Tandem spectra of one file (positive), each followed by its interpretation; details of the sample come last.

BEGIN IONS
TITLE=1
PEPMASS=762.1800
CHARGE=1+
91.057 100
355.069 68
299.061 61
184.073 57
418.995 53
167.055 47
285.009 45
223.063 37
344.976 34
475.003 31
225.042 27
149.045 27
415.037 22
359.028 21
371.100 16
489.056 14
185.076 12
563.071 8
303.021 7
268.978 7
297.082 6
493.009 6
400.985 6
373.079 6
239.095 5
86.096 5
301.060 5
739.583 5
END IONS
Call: Likely siloxane background ion. Confidence 0.95. Retention time: 722 s.

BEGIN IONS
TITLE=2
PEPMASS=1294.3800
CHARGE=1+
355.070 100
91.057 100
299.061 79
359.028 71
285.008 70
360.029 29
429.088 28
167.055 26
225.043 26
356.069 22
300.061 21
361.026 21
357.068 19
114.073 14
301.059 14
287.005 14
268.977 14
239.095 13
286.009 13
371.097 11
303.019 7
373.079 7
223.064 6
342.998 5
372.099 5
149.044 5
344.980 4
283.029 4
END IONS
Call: Likely siloxane background ion. Confidence 0.95. Retention time: 722 s.

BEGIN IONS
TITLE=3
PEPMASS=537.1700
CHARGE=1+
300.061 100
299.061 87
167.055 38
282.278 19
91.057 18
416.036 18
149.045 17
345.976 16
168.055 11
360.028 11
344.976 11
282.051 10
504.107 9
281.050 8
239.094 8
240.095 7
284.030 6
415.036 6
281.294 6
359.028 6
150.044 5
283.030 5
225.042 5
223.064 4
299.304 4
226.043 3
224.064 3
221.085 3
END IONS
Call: Likely siloxane background ion. Confidence 0.95. Retention time: 724 s.

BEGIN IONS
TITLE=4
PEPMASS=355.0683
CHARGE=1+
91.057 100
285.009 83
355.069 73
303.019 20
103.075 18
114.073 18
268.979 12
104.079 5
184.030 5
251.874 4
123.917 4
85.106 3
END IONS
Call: Likely siloxane background ion. Confidence 0.95. Retention time: 739 s.

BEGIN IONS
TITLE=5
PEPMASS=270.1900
239.148 100 C10H23O6+ (loss of CH5N)
89.060 78 C4H9O2+
133.086 72 C6H13O3+
177.112 14 C8H17O4+ (loss of C3H11NO2)
151.096 3
195.122 3
103.038 3
107.070 2
106.992 2
END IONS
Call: [M+NH4]+ of C11H24O6; best candidate, uncertain: 2,5,8,11,14-Pentaoxahexadecan-16-ol, COCCOCCOCCOCCOCCO. Confidence 0.60. Retention time: 739 s.
Chance of each structure for C11H24O6 [M+NH4]+: 2,5,8,11,14-Pentaoxahexadecan-16-ol, COCCOCCOCCOCCOCCO: 0.60; something else: 0.40

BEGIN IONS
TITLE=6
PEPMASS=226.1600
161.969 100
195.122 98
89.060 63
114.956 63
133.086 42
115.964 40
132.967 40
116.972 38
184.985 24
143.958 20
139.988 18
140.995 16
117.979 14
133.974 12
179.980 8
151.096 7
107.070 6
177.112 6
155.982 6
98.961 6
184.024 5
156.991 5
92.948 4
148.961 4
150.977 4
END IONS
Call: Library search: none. No confident formula. Retention time: 739 s.

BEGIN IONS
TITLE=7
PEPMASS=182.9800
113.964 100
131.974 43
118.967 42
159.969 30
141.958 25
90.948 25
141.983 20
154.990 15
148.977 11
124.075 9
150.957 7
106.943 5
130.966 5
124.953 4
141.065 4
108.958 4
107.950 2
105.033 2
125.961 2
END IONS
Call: Likely inorganic or metal-containing ion. Confidence 0.80. Retention time: 742 s.

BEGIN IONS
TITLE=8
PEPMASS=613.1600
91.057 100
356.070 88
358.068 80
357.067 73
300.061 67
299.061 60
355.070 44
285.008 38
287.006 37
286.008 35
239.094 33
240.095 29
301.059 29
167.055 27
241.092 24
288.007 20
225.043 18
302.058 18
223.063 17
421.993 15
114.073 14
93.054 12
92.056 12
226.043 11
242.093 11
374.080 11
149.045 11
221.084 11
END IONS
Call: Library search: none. No confident formula. Retention time: 744 s.

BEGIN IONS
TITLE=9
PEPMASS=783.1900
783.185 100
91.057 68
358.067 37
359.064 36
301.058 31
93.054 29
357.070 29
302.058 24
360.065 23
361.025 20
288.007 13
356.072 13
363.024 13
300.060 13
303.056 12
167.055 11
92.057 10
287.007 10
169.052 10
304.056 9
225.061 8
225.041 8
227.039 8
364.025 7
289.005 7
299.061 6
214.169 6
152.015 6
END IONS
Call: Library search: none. No confident formula. Retention time: 757 s.

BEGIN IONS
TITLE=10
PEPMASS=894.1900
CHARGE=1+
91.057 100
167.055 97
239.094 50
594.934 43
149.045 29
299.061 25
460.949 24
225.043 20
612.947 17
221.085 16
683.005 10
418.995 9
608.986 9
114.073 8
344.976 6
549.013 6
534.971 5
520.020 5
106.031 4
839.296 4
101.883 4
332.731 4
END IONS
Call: Likely siloxane background ion. Confidence 0.95. Retention time: 760 s.

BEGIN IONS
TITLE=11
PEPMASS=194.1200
194.116 100 C11H16NO2+ (precursor)
135.044 57 C8H7O2+ (loss of C3H9N)
135.091 23
176.082 10
152.081 9
177.077 8
153.065 5
152.118 5
177.101 5
107.049 4 C7H7O+ (loss of C4H9NO)
149.107 4
176.117 3
177.064 3
152.092 2
166.108 2
153.101 2
135.116 2
166.096 2
135.065 2
149.059 2
124.086 2
110.071 2
123.091 2
149.071 2
END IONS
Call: Ion formula probably C11H16NO2+. Confidence 0.75. Retention time: 766 s.

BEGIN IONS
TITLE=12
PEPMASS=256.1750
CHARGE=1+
89.060 100 C4H9O2+
239.148 80 C10H23O6+ (loss of NH3)
133.086 71 C6H13O3+
197.128 16
177.112 11 C8H17O4+ (loss of C2H9NO2)
151.096 7 C6H15O4+
111.117 6 C8H15+
195.122 5 C8H19O5+ (loss of C2H7NO)
107.070 3
END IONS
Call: Likely pentaethylene glycol, OCCOCCOCCOCCOCCO or a close isomer (C10H22O6, [M+NH4]+). Confidence 0.75. Retention time: 768 s.
Chance of each structure for C10H22O6 [M+NH4]+: pentaethylene glycol, OCCOCCOCCOCCOCCO: 0.46; something else: 0.54

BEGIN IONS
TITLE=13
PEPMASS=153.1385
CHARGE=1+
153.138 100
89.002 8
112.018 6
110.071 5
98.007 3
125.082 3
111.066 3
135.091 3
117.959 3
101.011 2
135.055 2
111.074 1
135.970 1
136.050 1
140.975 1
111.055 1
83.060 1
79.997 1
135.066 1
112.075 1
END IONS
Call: The ion is C9H17N2+. Another ion of the same compound would help confirm this. Retention time: 769 s.

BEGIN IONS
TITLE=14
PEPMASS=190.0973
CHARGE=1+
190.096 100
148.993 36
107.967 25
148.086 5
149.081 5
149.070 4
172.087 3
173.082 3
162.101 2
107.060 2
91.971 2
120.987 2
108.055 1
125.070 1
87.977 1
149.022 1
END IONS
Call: Ion formula probably C10H12N3O+. Another ion of the same compound would help confirm this. Retention time: 769 s.

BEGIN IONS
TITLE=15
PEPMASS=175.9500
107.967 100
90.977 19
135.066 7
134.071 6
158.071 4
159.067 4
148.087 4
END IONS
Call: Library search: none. No confident formula. Retention time: 777 s.
